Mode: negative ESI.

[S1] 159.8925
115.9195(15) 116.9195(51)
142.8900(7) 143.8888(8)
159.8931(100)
Likely inorganic or metal-containing ion. Observed at 352 s. Energy setting: 40.

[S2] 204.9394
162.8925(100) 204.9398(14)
Likely inorganic or metal-containing ion. Observed at 353 s. Energy setting: 40.

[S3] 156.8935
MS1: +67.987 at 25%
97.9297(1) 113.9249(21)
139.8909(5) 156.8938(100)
Likely inorganic or metal-containing ion. Observed at 352 s. Energy setting: 40.

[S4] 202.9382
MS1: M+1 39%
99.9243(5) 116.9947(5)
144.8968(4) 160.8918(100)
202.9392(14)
Likely inorganic or metal-containing ion. Observed at 354 s. Energy setting: 40.

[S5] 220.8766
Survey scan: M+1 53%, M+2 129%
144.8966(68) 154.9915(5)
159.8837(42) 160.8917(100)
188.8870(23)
Likely inorganic or metal-containing ion. Observed at 351 s. Energy setting: 40.

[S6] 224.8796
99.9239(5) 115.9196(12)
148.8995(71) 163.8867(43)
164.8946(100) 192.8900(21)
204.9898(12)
Likely inorganic or metal-containing ion. Observed at 354 s. Energy setting: 40.

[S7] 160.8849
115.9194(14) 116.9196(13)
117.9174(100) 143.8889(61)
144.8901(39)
Likely inorganic or metal-containing ion. The spectrum may be mixed. Observed at 354 s. Energy setting: 40.

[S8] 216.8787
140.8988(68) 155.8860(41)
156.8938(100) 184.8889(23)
Likely inorganic or metal-containing ion. Observed at 353 s. Energy setting: 40.

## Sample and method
Species: Mus musculus
Instrument: Thermo Q Exactive Plus Orbitrap
Preparation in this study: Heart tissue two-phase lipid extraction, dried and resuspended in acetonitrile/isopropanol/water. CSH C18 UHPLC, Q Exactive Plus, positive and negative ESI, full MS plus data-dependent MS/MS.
Run details: method: negative ion mode, reversed phase C18; time: 8 weeks post-surgery; material: heart; genotype: Fgf21 floxed control (wild type); treatment: sham surgery (control)
Dataset: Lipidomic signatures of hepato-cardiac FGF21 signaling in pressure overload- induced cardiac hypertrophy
